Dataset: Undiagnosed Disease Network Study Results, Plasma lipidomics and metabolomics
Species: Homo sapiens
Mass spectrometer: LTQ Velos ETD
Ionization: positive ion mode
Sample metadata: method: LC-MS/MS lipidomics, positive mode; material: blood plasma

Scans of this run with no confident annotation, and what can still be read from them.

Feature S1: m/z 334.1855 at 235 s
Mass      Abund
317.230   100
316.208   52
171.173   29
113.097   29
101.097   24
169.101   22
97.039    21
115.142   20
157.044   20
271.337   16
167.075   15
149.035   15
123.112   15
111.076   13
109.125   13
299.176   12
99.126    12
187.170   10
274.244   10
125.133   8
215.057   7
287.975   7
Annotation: Composition C15H28NO7+; not identified further. This scan alone may not settle the call. Much of the strong signal is not assigned to this ion.

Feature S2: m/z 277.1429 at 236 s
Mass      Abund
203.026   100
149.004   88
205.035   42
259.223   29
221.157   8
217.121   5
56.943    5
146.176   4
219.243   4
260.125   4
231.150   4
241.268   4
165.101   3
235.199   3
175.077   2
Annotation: Composition C16H21O4+; not identified further. This scan alone may not settle the call. Much of the strong signal is not assigned to this ion.

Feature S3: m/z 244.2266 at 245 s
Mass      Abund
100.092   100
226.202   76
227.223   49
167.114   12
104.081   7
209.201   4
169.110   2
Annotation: Composition C14H30NO2+; not identified further. This scan alone may not settle the call.

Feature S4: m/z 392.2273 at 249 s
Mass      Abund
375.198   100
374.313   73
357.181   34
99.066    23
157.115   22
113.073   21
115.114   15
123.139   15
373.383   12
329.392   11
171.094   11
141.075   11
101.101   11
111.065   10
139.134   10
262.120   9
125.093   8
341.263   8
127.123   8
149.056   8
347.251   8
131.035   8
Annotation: Ion formula probably C18H34NO8+. This scan alone may not settle the call.

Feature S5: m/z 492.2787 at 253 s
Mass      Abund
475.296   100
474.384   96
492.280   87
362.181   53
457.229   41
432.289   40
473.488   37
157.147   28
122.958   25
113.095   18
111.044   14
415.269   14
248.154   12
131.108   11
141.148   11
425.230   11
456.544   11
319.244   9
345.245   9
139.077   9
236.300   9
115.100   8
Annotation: Composition C23H42NO10+; not identified further. This scan alone may not settle the call.

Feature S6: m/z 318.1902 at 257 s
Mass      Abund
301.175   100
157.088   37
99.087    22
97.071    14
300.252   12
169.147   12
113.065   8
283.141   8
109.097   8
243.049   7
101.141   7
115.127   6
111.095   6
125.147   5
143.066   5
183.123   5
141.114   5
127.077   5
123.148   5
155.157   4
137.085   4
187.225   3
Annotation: Composition C15H28NO6+; not identified further. This scan alone may not settle the call. Much of the strong signal is not assigned to this ion.

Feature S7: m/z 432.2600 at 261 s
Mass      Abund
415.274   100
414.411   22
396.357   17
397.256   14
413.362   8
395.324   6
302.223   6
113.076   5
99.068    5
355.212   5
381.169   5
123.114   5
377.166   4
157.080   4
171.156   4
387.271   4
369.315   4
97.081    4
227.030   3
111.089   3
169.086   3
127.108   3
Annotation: Ion formula probably C21H38NO8+. This scan alone may not settle the call. Much of the strong signal is not assigned to this ion.

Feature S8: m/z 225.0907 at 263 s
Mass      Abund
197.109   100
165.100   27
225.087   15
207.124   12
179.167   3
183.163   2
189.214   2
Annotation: Composition C15H13O2+; not identified further. This scan alone may not settle the call. Much of the strong signal is not assigned to this ion.

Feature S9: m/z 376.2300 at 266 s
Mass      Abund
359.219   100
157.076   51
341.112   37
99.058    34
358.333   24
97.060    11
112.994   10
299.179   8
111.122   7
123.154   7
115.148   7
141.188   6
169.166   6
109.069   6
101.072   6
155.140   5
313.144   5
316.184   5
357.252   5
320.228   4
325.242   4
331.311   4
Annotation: Fragments with one fitting formula: 157.076 C10H9N2+, 115.148 C8H19+. Formula: undetermined. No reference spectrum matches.

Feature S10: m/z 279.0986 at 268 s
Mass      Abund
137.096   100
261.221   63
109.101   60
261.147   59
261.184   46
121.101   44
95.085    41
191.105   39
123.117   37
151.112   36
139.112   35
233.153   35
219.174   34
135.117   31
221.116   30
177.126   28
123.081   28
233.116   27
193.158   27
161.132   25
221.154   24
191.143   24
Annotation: Fragments with one fitting formula: 151.112 C10H15O+, 139.112 C9H15O+, 137.096 C9H13O+, 135.117 C10H15+, 123.117 C9H15+, 123.081 C8H11O+, 121.101 C9H13+, 109.101 C8H13+, 95.085 C7H11+. Formula: undetermined. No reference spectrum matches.

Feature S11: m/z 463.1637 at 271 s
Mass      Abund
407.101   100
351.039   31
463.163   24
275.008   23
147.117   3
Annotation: Mass differences fit C4H8 to 407.101. Ranked ion formulas (unconfirmed): C21H27N4O6S+, score 0.29. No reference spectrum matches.

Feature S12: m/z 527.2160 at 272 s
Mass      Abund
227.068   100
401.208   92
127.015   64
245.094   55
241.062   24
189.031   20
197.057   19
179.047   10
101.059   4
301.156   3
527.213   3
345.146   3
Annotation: Ion C22H41O10P2+, likely [M+H]+ of C22H40O10P2; structure open. Estimated probability 0.81.
Annotated peaks: 101.059 C5H9O2+; 127.015 C2H8O4P+; 179.047 C6H12O4P+; 189.031 C7H10O4P+; 197.057 C6H14O5P+; 227.068 C7H16O6P+; 241.062 C11H14O4P+; 245.094 C11H18O4P+; 401.208 C20H34O6P+; 527.213 precursor
Structure candidates for C22H40O10P2 [M+H]+, most likely first: COP(=O)(OC)OCC(CO)(CO)COP(=O)(OC)Oc1ccc(C(C)(C)C)cc1C(C)(C)C (in silico) (14%); none of these (86%)

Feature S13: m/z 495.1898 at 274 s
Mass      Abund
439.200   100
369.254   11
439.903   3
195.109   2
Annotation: Ranked ion formulas (unconfirmed): C30H27N2O5+, score 0.27. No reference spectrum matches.

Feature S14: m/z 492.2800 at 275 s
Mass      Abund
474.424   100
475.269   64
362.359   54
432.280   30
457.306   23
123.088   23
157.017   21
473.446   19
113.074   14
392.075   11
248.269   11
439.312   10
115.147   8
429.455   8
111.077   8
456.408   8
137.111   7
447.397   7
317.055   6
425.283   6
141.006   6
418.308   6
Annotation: Ion formula probably C23H42NO10+. This scan alone may not settle the call. Much of the strong signal is not assigned to this ion.

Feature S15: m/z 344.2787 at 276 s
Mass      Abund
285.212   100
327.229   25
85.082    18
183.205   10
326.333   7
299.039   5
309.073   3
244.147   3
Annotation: Ion formula probably C19H38NO4+. Much of the strong signal is not assigned to this ion.
